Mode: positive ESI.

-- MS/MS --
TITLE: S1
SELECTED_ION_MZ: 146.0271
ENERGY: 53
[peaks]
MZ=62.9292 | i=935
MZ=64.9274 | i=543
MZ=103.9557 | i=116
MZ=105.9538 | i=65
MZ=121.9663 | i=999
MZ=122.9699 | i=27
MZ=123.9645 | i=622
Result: Reads as inorganic or metal-containing ion. The spectrum may be mixed. Elutes at 7.5 min.

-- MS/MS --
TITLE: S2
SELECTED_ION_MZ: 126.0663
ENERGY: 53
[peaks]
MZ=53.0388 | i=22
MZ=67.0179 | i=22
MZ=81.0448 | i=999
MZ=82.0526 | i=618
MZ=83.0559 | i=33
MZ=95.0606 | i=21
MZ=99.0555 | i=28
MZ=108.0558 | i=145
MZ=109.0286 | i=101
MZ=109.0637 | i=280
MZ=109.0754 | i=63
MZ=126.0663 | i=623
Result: Tentatively (NE)-N-[2-(1H-imidazol-5-yl)ethylidene]hydroxylamine, ON=CCc1cnc[nH]1 (C5H7N3O, [M+H]+). Elutes at 7.3 min.
Candidates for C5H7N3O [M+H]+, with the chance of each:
  (NE)-N-[2-(1H-imidazol-5-yl)ethylidene]hydroxylamine, ON=CCc1cnc[nH]1: 55%
  not listed: 45%
Peaks:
  81.0448 = C4H5N2+ (CH3NO lost)
  108.0558 = C5H6N3+ (H2O lost)
  109.0637 = C5H7N3+•
  126.0663 = C5H8N3O+ (precursor)

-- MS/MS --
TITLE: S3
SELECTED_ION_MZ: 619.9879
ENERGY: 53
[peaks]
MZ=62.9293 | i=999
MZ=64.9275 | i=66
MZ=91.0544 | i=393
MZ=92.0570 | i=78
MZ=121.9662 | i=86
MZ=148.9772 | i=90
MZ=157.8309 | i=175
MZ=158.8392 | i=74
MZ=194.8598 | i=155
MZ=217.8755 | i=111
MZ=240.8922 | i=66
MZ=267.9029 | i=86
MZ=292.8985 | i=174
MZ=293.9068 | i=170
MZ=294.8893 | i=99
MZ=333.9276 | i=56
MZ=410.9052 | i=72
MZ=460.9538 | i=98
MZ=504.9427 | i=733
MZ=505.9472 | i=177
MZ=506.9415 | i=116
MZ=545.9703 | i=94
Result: Reads as inorganic or metal-containing ion. Elutes at 7.5 min.

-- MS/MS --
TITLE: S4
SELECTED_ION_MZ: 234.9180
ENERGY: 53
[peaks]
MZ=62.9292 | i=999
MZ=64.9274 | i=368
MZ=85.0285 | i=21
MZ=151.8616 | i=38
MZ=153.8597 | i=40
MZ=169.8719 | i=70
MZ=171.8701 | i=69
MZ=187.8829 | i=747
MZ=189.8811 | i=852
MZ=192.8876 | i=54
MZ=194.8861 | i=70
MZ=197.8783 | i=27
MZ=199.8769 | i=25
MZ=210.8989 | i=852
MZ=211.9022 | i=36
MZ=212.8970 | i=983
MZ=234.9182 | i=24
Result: Reads as inorganic or metal-containing ion. Elutes at 7.4 min.

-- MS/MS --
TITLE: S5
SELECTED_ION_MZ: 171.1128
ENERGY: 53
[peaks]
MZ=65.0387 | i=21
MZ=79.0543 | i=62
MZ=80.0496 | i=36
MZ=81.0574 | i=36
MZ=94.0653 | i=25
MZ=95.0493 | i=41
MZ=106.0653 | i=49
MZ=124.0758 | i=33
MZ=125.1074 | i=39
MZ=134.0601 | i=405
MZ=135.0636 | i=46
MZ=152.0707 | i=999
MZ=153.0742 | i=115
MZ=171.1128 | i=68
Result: C8H15N2O2+; most likely C8H14N2O2 as [M+H]+. No structure assigned. Much of the strong signal is not assigned to this ion. The spectrum may be mixed. Elutes at 7.4 min.

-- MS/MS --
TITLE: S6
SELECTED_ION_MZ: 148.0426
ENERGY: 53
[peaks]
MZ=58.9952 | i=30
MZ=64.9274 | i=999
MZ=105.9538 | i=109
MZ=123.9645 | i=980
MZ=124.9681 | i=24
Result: The ion is C5H10NO2S+. May be an in-source fragment. Much of the strong signal is not assigned to this ion. Elutes at 7.3 min.

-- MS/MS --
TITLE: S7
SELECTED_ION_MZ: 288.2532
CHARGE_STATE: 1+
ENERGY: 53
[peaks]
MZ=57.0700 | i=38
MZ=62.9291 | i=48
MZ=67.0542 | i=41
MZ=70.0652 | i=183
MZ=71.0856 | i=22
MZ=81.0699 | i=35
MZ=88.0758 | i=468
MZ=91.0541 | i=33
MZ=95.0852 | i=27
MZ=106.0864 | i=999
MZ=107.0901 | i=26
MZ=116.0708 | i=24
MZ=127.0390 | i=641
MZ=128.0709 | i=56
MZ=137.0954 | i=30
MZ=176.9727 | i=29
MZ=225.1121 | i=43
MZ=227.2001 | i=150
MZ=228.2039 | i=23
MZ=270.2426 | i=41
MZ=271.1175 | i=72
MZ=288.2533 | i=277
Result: [M+H]+ of C16H33NO3; probably Lauryl diethanolamide, CCCCCCCCCCCC(=O)N(CCO)CCO or a near isomer. Class: Fatty Acyls. Elutes at 7.3 min.
Candidates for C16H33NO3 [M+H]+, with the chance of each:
  Lauryl diethanolamide, CCCCCCCCCCCC(=O)N(CCO)CCO: 82%
  not listed: 18%
Peaks:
  67.0542 = C5H7+
  70.0652 = C4H8N+
  88.0758 = C4H10NO+
  106.0864 = C4H12NO2+
  128.0709 = C6H10NO2+
  227.2001 = C14H27O2+ (C2H7NO lost)
  270.2426 = C16H32NO2+ (H2O lost)
  288.2533 = C16H34NO3+ (precursor)

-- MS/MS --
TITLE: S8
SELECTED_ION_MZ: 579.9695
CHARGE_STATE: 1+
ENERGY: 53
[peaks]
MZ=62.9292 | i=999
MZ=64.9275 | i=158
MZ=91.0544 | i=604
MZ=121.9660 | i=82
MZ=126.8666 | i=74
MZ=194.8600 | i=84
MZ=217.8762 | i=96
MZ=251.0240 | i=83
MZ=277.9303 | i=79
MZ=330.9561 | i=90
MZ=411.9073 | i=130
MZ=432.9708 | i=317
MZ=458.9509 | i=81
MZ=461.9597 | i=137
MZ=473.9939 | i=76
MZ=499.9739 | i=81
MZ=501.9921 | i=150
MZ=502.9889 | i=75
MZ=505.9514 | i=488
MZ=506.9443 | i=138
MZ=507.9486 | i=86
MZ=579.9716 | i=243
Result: Reads as inorganic or metal-containing ion. Elutes at 7.3 min.

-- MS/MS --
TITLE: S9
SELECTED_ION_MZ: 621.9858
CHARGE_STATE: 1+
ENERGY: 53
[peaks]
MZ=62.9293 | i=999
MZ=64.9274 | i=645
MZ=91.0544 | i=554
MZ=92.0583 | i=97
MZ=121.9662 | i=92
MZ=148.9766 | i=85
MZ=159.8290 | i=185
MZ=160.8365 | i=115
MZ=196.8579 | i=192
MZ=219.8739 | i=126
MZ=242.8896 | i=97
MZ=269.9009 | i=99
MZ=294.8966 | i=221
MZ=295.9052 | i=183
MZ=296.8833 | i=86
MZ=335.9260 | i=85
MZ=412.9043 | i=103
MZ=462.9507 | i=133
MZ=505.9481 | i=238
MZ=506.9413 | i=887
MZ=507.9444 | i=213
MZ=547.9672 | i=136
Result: Reads as inorganic or metal-containing ion. Elutes at 7.5 min.

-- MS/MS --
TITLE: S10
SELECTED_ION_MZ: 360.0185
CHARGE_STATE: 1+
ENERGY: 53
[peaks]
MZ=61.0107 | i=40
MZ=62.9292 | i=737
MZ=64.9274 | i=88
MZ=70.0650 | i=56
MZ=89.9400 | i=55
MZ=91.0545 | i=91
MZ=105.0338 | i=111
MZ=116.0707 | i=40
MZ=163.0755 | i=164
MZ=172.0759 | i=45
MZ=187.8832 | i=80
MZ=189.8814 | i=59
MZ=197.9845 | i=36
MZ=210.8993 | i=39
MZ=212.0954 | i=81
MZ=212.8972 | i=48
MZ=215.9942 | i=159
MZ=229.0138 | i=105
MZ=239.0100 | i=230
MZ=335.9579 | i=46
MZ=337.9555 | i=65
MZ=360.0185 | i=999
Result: By mass alone: 116.0707 C5H10NO2+, 91.0545 C7H7+, 70.0650 C4H8N+. No confident formula. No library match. Elutes at 7.3 min.

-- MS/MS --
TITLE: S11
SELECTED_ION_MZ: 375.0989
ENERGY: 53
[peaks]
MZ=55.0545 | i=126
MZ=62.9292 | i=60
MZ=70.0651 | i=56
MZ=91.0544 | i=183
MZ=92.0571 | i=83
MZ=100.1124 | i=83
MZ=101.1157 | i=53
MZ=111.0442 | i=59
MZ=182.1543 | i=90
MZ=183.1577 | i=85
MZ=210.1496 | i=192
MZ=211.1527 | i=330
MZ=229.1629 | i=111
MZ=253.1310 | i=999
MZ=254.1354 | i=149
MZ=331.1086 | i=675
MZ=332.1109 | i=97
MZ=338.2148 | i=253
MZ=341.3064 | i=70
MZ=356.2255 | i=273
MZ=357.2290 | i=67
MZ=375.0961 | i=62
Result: Tentatively Benzylpenicilloic acid, CC1(C)SC(C(NC(=O)Cc2ccccc2)C(=O)O)NC1C(=O)O (C16H20N2O5S, [M+Na]+). Class: Carboxylic acids and derivatives. Another ion of the same compound would help confirm this. Elutes at 7.5 min.
Peaks:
  55.0545 = C4H7+
  70.0651 = C4H8N+
  91.0544 = C7H7+
  100.1124 = C6H14N+
  111.0442 = C6H7O2+
  253.1310 = C14H18N2NaO+
  331.1086 = C15H20N2NaO3S+ (CO2 lost)
  375.0961 = C16H20N2NaO5S+ (precursor)

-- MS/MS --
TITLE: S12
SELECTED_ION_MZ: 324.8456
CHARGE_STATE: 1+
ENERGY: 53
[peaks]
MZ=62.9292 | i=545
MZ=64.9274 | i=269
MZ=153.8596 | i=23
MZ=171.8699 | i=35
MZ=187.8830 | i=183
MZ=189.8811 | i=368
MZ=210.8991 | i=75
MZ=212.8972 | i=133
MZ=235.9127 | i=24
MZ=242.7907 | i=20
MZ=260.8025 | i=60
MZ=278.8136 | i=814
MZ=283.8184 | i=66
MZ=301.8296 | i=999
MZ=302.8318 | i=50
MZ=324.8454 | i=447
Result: Reads as inorganic or metal-containing ion. Elutes at 7.5 min.

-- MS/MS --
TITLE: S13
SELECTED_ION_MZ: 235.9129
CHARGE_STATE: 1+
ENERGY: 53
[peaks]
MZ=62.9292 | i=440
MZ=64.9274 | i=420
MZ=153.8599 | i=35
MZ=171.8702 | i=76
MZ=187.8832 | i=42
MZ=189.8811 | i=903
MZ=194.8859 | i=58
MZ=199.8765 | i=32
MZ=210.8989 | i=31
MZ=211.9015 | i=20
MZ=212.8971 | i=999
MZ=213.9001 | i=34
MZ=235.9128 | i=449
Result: Reads as inorganic or metal-containing ion. Elutes at 7.5 min.

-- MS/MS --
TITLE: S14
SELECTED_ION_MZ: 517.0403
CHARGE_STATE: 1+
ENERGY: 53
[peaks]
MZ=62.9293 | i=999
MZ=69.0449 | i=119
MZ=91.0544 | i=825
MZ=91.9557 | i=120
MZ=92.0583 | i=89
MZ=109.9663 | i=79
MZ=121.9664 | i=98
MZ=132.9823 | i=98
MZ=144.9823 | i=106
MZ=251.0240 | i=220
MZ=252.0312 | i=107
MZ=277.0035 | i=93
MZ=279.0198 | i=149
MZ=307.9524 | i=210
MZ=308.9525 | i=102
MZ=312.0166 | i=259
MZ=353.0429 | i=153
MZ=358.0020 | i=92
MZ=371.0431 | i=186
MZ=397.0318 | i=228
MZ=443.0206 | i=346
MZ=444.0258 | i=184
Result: By mass alone: 91.0544 C7H7+, 69.0449 C3H5N2+. Possible markers: 91.0544 (benzyl or tropylium). No confident formula. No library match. Elutes at 7.3 min.

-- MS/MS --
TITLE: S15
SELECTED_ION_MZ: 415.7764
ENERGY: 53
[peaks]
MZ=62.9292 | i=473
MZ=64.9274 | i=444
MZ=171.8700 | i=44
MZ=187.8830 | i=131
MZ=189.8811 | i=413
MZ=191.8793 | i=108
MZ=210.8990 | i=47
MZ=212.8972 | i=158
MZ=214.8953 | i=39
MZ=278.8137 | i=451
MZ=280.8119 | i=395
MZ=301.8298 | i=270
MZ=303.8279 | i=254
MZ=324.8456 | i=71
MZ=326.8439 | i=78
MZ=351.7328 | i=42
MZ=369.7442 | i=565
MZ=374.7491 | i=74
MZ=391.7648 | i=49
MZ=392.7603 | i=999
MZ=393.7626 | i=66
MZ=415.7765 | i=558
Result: Reads as inorganic or metal-containing ion. Elutes at 7.4 min.

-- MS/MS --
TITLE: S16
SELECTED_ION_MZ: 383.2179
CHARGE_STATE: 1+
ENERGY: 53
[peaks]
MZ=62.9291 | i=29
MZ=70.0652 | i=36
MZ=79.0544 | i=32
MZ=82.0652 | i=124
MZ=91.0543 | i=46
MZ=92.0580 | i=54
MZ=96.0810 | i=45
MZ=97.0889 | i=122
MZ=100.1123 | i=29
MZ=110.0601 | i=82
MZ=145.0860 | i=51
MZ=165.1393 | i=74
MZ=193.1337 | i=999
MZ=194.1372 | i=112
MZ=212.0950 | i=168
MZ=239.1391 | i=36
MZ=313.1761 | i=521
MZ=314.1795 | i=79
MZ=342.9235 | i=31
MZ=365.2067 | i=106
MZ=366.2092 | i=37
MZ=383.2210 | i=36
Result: Neutral losses: H2O to 365.2067. Ranked ion formulas (unconfirmed): C19H31N2O6+ (71% of fragment height). Top candidate: [M+H]+ of C19H30N2O6. If C19H31N2O6+: main product ions: 365.2067 C19H29N2O5+, 313.1761 C15H25N2O5+, 193.1337 C11H17N2O+, 165.1393 C10H17N2+, 145.0860 C7H13O3+, 110.0601 C6H8NO+, 96.0810 C6H10N+, 91.0543 C7H7+, 82.0652 C5H8N+. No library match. Elutes at 7.5 min.

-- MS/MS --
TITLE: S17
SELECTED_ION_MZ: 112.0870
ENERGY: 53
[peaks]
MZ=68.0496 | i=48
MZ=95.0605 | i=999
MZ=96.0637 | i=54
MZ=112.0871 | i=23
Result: Tentatively Histamine, NCCc1c[nH]cn1 (C5H9N3, [M+H]+). Elutes at 7.3 min.
Candidates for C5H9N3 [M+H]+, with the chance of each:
  Histamine, NCCc1c[nH]cn1: 53%
  not listed: 47%
Peaks:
  68.0496 = C4H6N+ (CH4N2 lost)
  95.0605 = C5H7N2+ (NH3 lost)
  112.0871 = C5H10N3+ (precursor)

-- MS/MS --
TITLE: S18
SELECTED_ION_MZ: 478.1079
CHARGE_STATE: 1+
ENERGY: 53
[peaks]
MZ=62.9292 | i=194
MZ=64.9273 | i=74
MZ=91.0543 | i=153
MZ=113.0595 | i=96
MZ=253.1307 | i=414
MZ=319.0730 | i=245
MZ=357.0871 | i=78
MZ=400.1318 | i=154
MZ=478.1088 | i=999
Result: By mass alone: 113.0595 C6H9O2+, 91.0543 C7H7+. Possible markers: 91.0543 (benzyl or tropylium). No confident formula. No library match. Elutes at 7.3 min.

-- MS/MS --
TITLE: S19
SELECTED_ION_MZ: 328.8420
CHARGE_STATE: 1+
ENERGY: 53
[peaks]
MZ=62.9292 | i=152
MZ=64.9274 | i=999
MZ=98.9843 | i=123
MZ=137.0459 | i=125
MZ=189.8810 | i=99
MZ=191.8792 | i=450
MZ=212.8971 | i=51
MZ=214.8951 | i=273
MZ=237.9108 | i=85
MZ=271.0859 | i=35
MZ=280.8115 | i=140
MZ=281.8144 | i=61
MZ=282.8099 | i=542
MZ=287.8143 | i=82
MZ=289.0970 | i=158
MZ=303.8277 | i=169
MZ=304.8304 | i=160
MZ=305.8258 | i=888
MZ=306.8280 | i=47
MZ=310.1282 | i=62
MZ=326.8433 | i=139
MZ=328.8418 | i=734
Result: Reads as inorganic or metal-containing ion. Elutes at 7.5 min.

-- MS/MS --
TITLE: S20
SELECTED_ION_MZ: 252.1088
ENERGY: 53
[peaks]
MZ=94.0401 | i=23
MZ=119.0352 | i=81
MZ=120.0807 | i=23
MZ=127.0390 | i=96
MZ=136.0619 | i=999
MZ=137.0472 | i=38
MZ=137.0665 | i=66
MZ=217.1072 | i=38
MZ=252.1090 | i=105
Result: Tentatively Deoxyadenosine, Nc1ncnc2c1ncn2C1CC(O)C(CO)O1 (C10H13N5O3, [M+H]+). The spectrum may be mixed. Elutes at 7.2 min.
Candidates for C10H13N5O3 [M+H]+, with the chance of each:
  Deoxyadenosine, Nc1ncnc2c1ncn2C1CC(O)C(CO)O1: 58%
  5'-deoxyadenosine, CC1OC(n2cnc3c(N)ncnc32)C(O)C1O: 4%
  cordycepin, Nc1ncnc2c1ncn2C1OC(CO)CC1O: 4%
  not listed: 34%
Peaks:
  119.0352 = C5H3N4+
  127.0390 = C6H7O3+
  136.0619 = C5H6N5+
  252.1090 = C10H14N5O3+ (precursor)

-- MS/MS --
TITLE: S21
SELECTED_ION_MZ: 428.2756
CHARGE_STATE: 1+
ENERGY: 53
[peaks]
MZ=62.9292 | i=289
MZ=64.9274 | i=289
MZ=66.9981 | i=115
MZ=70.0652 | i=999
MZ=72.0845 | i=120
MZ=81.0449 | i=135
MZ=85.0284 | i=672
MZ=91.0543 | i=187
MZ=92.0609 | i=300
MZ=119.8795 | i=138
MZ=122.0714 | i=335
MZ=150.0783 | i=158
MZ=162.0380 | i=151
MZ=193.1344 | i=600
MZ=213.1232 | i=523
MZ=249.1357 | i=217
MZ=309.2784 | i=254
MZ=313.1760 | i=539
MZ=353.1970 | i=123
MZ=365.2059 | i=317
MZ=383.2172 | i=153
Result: Neutral losses: C2H7N to 383.2172. By mass alone: 122.0714 C6H8N3+, 91.0543 C7H7+, 85.0284 C4H5O2+, 81.0449 C4H5N2+, 70.0652 C4H8N+. Possible markers: 91.0543 (benzyl or tropylium), 70.0652 (proline immonium). No confident formula. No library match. Elutes at 7.3 min.

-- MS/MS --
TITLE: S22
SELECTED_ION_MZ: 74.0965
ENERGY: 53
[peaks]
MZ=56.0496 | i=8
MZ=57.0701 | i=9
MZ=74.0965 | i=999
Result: The ion is C4H12N+. Class: Organonitrogen compounds. Elutes at 7.4 min.
Peaks:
  57.0701 = C4H9+ (NH3 lost)
  74.0965 = C4H12N+ (precursor)

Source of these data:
MS platform: Thermo Q Exactive Orbitrap
Method: MS/MS positive mode
Run type: pooled QC
Sample metadata: material: Cultured cells; chromatography: HILIC; SeQuant ZIC-pHILIC (150 x 4.2 mm, 5 um)
Dataset: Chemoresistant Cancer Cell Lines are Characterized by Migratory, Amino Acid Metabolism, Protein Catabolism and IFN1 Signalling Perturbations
